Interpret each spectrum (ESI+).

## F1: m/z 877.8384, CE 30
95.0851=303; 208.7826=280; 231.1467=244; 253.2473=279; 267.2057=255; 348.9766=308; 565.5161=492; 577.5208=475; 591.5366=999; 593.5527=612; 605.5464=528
Ion formula probably C56H110NO5+. The selected precursor is its M+1 isotope peak. Retention time: 1287 s.

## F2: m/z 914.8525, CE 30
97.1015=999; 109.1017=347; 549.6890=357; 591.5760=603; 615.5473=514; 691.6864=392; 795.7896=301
Ion formula probably C59H112NO5+. This scan alone may not settle the call. Retention time: 1289 s.

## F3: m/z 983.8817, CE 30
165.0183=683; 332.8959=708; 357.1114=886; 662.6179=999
Ion formula probably C63H116NO6+. Retention time: 1286 s.

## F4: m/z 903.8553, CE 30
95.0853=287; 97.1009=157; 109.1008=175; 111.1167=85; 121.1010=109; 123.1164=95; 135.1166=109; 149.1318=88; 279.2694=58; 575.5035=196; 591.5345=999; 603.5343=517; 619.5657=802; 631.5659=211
Ion formula probably C58H112NO5+. Retention time: 1286 s.

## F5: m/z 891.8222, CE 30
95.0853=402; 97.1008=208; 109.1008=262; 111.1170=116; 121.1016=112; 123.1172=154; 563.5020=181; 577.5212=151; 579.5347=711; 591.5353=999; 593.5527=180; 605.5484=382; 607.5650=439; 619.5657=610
Ion formula probably C56H108NO6+. Retention time: 1288 s.

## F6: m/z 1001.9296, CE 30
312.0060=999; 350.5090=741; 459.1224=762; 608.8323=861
Ion formula probably C64H122NO6+. The selected precursor is its M+1 isotope peak. Retention time: 1289 s.

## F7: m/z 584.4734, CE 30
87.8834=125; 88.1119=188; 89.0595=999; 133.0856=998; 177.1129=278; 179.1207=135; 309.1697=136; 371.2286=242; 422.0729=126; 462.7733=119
Tentatively CCCCCCCCCCCCCCOCCOCCOCCOCCOCCOCCOCCOCCO or a related isomer (C30H62O9, [M+NH4]+). Retention time: 1288 s.
Structure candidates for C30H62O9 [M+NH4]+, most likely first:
  0.58 CCCCCCCCCCCCCCOCCOCCOCCOCCOCCOCCOCCOCCO
  0.42 something else
Peak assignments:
  m/z 89.0595 C4H9O2+
  m/z 133.0856 C6H13O3+

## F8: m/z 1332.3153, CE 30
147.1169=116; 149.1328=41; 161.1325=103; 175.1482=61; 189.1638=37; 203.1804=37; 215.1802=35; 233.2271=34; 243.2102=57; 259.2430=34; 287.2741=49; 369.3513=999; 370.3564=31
Low-mass fragments fit 161.1325 C12H17+, 147.1169 C11H15+. Retention time: 1288 s.

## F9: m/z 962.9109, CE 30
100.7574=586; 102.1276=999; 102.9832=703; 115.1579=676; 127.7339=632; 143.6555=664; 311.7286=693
Ion formula probably C61H120NO6+. Much of the strong signal is not assigned to this ion. Retention time: 1288 s.

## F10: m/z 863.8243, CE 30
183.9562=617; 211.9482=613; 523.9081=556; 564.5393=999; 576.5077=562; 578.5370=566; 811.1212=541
Ion formula probably C55H108NO5+. The selected precursor is its M+1 isotope peak. Retention time: 1287 s.

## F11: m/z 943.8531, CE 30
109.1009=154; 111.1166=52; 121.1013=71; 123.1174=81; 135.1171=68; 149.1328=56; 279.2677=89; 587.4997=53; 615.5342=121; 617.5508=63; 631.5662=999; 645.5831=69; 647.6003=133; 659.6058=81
Ion formula probably C60H112NO6+. Retention time: 1288 s.

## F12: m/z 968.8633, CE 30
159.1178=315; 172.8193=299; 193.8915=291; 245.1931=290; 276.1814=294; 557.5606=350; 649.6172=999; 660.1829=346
Ion formula probably C62H114NO6+. Retention time: 1286 s.

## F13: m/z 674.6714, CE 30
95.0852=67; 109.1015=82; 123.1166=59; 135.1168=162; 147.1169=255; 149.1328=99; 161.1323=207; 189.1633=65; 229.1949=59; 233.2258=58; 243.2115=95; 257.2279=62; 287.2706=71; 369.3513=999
Low-mass fragments fit 161.1323 C12H17+, 147.1169 C11H15+, 135.1168 C10H15+, 123.1166 C9H15+, 109.1015 C8H13+, 95.0852 C7H11+. Retention time: 1288 s.

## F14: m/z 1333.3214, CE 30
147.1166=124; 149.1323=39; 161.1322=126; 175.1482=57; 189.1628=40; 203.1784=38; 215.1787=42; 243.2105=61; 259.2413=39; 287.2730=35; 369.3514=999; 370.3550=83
Low-mass fragments fit 161.1322 C12H17+, 147.1166 C11H15+. Retention time: 1287 s.

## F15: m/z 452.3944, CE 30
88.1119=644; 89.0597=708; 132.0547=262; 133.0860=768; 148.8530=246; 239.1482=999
Ion formula probably C24H54NO6+. Likely class: Organooxygen compounds. Retention time: 1289 s.
Peak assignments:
  m/z 239.1482 C10H23O6+

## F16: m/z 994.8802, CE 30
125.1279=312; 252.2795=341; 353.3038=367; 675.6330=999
Ion formula probably C64H116NO6+. Retention time: 1288 s.

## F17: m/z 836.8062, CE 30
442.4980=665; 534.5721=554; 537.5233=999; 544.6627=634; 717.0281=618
Ion formula C53H106NO5+; adduct and structure open. Retention time: 1288 s.

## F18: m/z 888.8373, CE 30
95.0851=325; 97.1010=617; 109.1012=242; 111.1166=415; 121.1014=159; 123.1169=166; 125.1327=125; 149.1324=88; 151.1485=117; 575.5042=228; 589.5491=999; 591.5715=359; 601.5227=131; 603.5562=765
Ion formula probably C57H110NO5+. Retention time: 1289 s.
Peak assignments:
  m/z 95.0851 C7H11+
  m/z 97.1010 C7H13+
  m/z 109.1012 C8H13+
  m/z 111.1166 C8H15+
  m/z 121.1014 C9H13+
  m/z 123.1169 C9H15+
  m/z 125.1327 C9H17+
  m/z 149.1324 C11H17+
  m/z 151.1485 C11H19+
  m/z 575.5042 C37H67O4+
  m/z 591.5715 C39H75O3+
  m/z 603.5562 C39H73NO3+•

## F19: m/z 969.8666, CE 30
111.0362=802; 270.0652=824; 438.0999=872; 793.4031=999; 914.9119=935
Ion formula probably C62H114NO6+. The selected precursor is its M+1 isotope peak. Retention time: 1288 s.

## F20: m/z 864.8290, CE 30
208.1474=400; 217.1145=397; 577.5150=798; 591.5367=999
Ion formula probably C55H108NO5+. The selected precursor is its M+2 isotope peak. Retention time: 1289 s.

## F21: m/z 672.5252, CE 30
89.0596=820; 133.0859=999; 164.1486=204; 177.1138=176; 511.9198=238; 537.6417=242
Tentatively CCCCCCCCCCCCCCOCCOCCOCCOCCOCCOCCOCCOCCOCCOCCO or a related isomer (C34H70O11, [M+NH4]+). Retention time: 1287 s.
Structure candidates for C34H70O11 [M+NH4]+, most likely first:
  0.66 CCCCCCCCCCCCCCOCCOCCOCCOCCOCCOCCOCCOCCOCCOCCO
  0.34 something else
Peak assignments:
  m/z 89.0596 C4H9O2+
  m/z 133.0859 C6H13O3+
  m/z 177.1138 C11H15NO+•

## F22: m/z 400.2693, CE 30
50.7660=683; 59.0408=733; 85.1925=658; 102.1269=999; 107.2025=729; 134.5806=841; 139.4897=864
Ion formula probably C21H38NO6+. This scan alone may not settle the call. Much of the strong signal is not assigned to this ion. The spectrum may be mixed. Retention time: 1287 s.

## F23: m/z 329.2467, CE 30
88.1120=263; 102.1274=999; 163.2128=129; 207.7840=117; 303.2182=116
Low-mass fragments fit 102.1274 C6H16N+, 88.1120 C5H14N+. Formula candidates: C17H34ClN4+, score 0.12. Retention time: 1287 s.

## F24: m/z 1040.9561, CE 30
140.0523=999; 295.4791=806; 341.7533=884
Ion formula probably C67H126NO6+. This scan alone may not settle the call. Much of the strong signal is not assigned to this ion. Retention time: 1287 s.

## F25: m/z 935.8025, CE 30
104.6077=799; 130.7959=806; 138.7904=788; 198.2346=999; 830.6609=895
Ion formula probably C59H108NaO6+. This scan alone may not settle the call. Much of the strong signal is not assigned to this ion. The spectrum may be mixed. Retention time: 1286 s.

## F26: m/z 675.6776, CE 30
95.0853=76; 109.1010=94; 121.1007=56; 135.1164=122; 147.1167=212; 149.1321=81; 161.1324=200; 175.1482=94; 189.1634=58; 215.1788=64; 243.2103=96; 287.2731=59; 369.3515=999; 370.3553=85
Low-mass fragments fit 161.1324 C12H17+, 149.1321 C11H17+, 147.1167 C11H15+, 135.1164 C10H15+, 121.1007 C9H13+, 109.1010 C8H13+, 95.0853 C7H11+. Formula candidates: C44H87N2O2+, score 0.44. Retention time: 1287 s.

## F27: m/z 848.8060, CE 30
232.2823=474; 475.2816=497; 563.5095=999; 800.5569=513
Ion formula probably C54H106NO5+. This scan alone may not settle the call. Much of the strong signal is not assigned to this ion. Retention time: 1289 s.

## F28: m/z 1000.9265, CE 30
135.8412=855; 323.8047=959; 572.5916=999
Ion formula probably C64H122NO6+. This scan alone may not settle the call. Much of the strong signal is not assigned to this ion. Retention time: 1289 s.

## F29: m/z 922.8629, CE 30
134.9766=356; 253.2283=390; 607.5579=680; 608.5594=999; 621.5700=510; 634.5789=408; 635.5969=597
Ion formula probably C58H114NO6+. The selected precursor is its M+2 isotope peak. Retention time: 1289 s.

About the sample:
Organism: Caenorhabditis elegans
Instrument: Thermo Orbitrap ID-X Tribrid
Study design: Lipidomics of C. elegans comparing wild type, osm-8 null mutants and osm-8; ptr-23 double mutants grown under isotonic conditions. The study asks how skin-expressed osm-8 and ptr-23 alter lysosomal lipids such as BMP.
Method: positive mode lipidomics, C18
Genotype: osm-8(dr170) mutant
Material: whole worms (day 1 adults)
Medium: NGM plates with OP50, 51 mM NaCl
Time: day 1 adult
Data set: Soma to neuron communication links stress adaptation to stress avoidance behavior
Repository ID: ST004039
